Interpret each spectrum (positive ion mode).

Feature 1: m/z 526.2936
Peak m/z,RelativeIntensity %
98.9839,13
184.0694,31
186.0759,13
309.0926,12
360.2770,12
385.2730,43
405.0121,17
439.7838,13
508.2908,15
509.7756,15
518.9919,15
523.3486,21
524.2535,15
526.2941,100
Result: Best ion formula, uncertain: C27H45NO7P+. RT = 3.8 min

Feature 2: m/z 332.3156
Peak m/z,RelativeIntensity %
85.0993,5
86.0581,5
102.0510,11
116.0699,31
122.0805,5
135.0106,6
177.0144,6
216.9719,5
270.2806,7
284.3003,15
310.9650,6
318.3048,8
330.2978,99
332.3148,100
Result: Best ion formula, uncertain: C19H42NO3+. RT = 3.8 min

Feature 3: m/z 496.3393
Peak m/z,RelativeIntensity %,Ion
124.9995,8,C2H6O4P+
184.0726,100,C5H15NO4P+
185.0760,6,
496.3383,47,C24H51NO7P+ (precursor)
Result: The ion is C24H51NO7P+. Likely class: Glycerophospholipids. A better scan would help confirm this. RT = 3.9 min

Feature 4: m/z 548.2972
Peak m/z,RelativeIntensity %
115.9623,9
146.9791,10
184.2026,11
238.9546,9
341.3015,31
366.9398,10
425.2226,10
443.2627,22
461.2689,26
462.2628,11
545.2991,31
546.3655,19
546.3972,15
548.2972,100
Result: Best ion formula, uncertain: C24H48NNaO9P+. This ion alone may not settle the call. RT = 4.9 min

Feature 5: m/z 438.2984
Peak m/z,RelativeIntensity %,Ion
84.0791,5,
99.1142,3,
155.0110,3,C3H8O5P+
198.0469,4,
266.2839,55,C18H36N+
267.2900,16,
284.2943,17,C18H38NO+
285.2906,3,
364.2593,13,C18H39NO4P+ (C3H6O2 lost)
395.2527,5,C19H40O6P+ (C2H5N lost)
419.9509,3,
420.2941,10,
436.1989,4,
438.2979,100,C21H45NO6P+ (precursor)
Result: Tentatively the lipid LPE O-16:1 (C21H44NO6P, [M+H]+). RT = 4.2 min

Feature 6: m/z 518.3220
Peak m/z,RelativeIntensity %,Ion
86.0944,6,
104.1073,41,C5H14NO+
146.9813,11,C2H5NaO4P+
184.0730,11,
313.2757,5,C19H37O3+
459.2472,47,C21H41NaO7P+ (C3H9N lost)
460.2479,11,
462.2634,3,
478.3288,6,
507.5031,4,
515.3145,25,
515.8181,20,
516.3159,4,
518.3228,100,C24H50NNaO7P+ (precursor)
Result: Likely the lipid LPC 16:0 (C24H50NO7P, [M+Na]+). RT = 4.1 min

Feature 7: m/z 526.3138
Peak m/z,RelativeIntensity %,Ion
88.0387,11,C3H6NO2+
106.0493,21,C3H8NO3+
155.0096,5,C3H8O5P+
173.0209,5,C3H10O6P+
184.0731,12,C5H15NO4P+
341.3056,100,C21H41O3+
342.3089,20,
354.3019,11,C21H40NO3+
421.2726,20,C21H42O6P+
508.3065,22,C24H47NO8P+ (H2O lost)
509.3127,7,
524.3746,8,
526.3157,44,C24H49NO9P+ (precursor)
Result: Tentatively the lipid LPS 18:0 (C24H48NO9P, [M+H]+). RT = 4.9 min

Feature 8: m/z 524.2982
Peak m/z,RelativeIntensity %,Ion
88.0395,9,C3H6NO2+
106.0493,20,C3H8NO3+
155.0087,10,
184.0723,43,C5H15NO4P+
185.0761,16,
339.2878,100,C21H39O3+
341.3009,13,
419.2554,9,C21H40O6P+
476.2406,9,C22H39NO8P+ (C2H8O lost)
498.4980,11,
506.2968,11,
507.4982,21,
522.2798,9,
522.3575,50,
Result: Tentatively the lipid LPS 18:1 (C24H46NO9P, [M+H]+). RT = 4.3 min

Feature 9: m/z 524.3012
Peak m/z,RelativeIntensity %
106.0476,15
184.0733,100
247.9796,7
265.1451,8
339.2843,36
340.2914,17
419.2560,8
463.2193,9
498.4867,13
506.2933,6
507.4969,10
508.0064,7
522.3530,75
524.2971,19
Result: Best ion formula, uncertain: C24H47NO9P+. A better scan would help confirm this. RT = 4.3 min

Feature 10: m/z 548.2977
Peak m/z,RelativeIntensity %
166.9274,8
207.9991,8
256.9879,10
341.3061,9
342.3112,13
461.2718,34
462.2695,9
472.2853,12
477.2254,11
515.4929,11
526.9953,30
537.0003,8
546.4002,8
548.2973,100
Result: Best ion formula, uncertain: C24H48NNaO9P+. RT = 4.9 min

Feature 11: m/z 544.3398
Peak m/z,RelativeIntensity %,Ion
124.9997,7,C2H6O4P+
184.0726,100,C5H15NO4P+
185.0707,4,
343.9483,4,
395.4680,4,
498.4925,11,
499.0127,6,
507.4961,17,
544.3397,51,C28H51NO7P+ (precursor)
Result: Tentatively the lipid LPC 20:4 (C28H50NO7P, [M+H]+). RT = 3.8 min

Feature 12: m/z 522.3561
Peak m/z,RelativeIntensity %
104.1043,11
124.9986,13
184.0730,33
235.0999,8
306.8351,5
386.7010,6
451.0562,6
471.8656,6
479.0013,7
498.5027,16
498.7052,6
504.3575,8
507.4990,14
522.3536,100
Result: Best ion formula, uncertain: C26H53NO7P+. RT = 4.4 min

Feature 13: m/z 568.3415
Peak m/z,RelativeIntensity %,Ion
181.0400,4,
184.0732,100,C5H15NO4P+
185.0763,17,
308.8449,5,
361.2757,9,C23H37O3+
385.2687,16,
409.7075,5,
465.0064,5,
507.2524,5,
527.0234,10,
528.0020,4,
566.2463,5,
566.3276,5,
568.3403,70,C30H51NO7P+ (precursor)
Result: Likely the lipid LPC 22:6 (C30H50NO7P, [M+H]+). RT = 3.8 min

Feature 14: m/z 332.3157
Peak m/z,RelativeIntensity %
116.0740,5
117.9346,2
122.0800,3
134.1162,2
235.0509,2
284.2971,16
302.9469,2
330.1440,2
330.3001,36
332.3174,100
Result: Best ion formula, uncertain: C19H42NO3+. RT = 3.8 min

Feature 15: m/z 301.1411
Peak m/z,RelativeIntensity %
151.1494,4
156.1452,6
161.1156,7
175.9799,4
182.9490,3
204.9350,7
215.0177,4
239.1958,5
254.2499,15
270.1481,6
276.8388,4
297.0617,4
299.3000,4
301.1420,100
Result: The ion is C16H22NaO4+. This ion alone may not settle the call. RT = 4.7 min

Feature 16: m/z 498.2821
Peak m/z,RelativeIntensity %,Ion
87.8994,8,
106.0486,18,C3H8NO3+
125.0010,7,C2H6O4P+
173.0157,7,
184.0738,100,C5H15NO4P+
185.0734,8,
313.2734,56,C19H37O3+
314.2777,18,
326.2759,7,
393.2446,14,
480.2752,18,C22H43NO8P+ (H2O lost)
481.2872,13,
496.3383,35,
498.2813,15,C22H45NO9P+ (precursor)
Result: Likely the lipid LPS 16:0 (C22H44NO9P, [M+H]+). RT = 4.0 min

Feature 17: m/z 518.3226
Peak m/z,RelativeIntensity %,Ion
86.0964,7,C5H12N+
104.1063,34,C5H14NO+
105.1106,4,
146.9808,4,C2H5NaO4P+
313.2549,5,C22H33O+
313.2787,4,
459.2479,53,C21H41NaO7P+ (C3H9N lost)
460.2466,10,C20H40NNaO7P+ (C4H10 lost)
478.3290,4,
515.3114,23,
515.8215,13,
516.3087,7,
516.8129,4,
518.3226,100,C24H50NNaO7P+ (precursor)
Result: Likely the lipid LPC 16:0 (C24H50NO7P, [M+Na]+). RT = 4.1 min

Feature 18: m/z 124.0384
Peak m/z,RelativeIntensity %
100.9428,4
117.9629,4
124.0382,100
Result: Best ion formula, uncertain: C6H6NO2+. A better scan would help confirm this. RT = 4.2 min

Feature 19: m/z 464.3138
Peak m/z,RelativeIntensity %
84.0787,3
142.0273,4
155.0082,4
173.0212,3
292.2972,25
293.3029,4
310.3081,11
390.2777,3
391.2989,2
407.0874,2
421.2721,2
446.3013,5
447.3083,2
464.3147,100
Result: The ion is C23H47NO6P+. RT = 4.5 min

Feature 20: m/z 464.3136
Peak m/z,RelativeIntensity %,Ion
95.0851,3,C7H11+
142.0258,3,C2H9NO4P+
155.0120,3,
173.0201,4,C3H10O6P+
292.2675,1,
292.2994,22,C20H38N+
293.2727,2,
293.3031,6,
310.3112,9,C20H40NO+
390.2755,2,C20H41NO4P+ (C3H6O2 lost)
420.4654,1,
422.9805,1,
446.2957,3,
464.3132,100,C23H47NO6P+ (precursor)
Result: Tentatively the lipid LPE O-18:2 (C23H46NO6P, [M+H]+). RT = 4.5 min

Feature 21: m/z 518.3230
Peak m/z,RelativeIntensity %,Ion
104.1069,45,C5H14NO+
146.9844,11,C4H4O4P+
184.0763,9,C12H10NO+
313.2715,12,C19H37O3+
459.2495,34,C21H41NaO7P+ (C3H9N lost)
460.2569,10,
461.2531,5,
478.3201,6,
507.4906,7,
515.3138,23,
515.9557,5,
516.3035,6,
516.8178,6,
518.3228,100,C24H50NNaO7P+ (precursor)
Result: Likely the lipid LPC 16:0 (C24H50NO7P, [M+Na]+). RT = 4.2 min

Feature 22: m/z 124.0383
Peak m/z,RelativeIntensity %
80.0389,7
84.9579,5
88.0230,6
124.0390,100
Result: Best ion formula, uncertain: C6H6NO2+. A better scan would help confirm this. RT = 4.7 min

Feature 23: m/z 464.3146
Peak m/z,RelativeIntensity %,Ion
155.0098,2,C3H8O5P+
200.0677,2,C5H15NO5P+
249.2582,2,C18H33+
273.0414,2,
292.3007,30,C20H38N+
293.2988,4,
310.3077,5,
311.3102,3,
321.1943,2,
386.2044,2,
390.2777,2,C20H41NO4P+ (C3H6O2 lost)
446.2924,2,
447.3050,3,
464.3148,100,C23H47NO6P+ (precursor)
Result: Likely formula C23H46NO6P ([M+H]+, ion C23H47NO6P+). Likely class: Glycerophospholipids. RT = 4.5 min

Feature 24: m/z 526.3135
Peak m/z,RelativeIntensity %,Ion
88.0387,19,C3H6NO2+
106.0493,20,C3H8NO3+
155.0108,8,C3H8O5P+
173.0211,9,C3H10O6P+
184.0702,5,
260.0522,8,C6H15NO8P+
267.2663,5,C18H35O+
341.3053,100,C21H41O3+
342.3071,26,
354.3009,12,C21H40NO3+
421.2702,23,C21H42O6P+
508.3050,24,C24H47NO8P+ (H2O lost)
509.3029,7,
526.3143,52,C24H49NO9P+ (precursor)
Result: Tentatively the lipid LPS 18:0 (C24H48NO9P, [M+H]+). RT = 5.0 min

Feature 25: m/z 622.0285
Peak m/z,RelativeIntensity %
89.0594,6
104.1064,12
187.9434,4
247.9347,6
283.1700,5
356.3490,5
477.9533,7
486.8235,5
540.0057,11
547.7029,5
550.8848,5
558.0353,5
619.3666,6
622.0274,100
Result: By mass alone: 104.1064 C5H14NO+, 89.0594 C4H9O2+. RT = 4.4 min

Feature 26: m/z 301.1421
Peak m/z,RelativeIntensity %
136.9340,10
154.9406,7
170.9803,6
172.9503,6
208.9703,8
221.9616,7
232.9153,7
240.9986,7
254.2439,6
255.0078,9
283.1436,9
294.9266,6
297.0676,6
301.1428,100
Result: The ion is C16H22NaO4+. This ion alone may not settle the call. RT = 4.7 min

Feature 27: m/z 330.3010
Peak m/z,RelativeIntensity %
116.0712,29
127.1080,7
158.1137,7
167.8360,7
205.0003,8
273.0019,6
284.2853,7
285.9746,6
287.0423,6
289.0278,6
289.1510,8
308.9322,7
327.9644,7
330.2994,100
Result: Best ion formula, uncertain: C19H40NO3+. RT = 3.8 min

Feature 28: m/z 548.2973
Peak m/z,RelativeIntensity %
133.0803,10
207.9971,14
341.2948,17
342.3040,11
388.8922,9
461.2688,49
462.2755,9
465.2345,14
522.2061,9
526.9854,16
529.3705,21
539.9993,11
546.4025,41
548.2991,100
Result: Tentatively the lipid LPS 18:0 (C24H48NO9P, [M+Na]+). RT = 5.0 min

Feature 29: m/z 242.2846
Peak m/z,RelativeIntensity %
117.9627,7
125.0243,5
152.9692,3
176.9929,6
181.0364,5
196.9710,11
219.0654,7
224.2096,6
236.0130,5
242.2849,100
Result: Best ion formula, uncertain: C16H36N+. RT = 4.8 min

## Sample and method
Organism or sample type: Mus musculus
Acquired on: Bruker impact HD (Q-TOF)
Preparation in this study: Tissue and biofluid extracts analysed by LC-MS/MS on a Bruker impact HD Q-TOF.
Treatment: saline (vehicle control)
Time: embryonic day 17.5
Data set: Maternal and fetal metabolites during MIA (mouse) E17.5
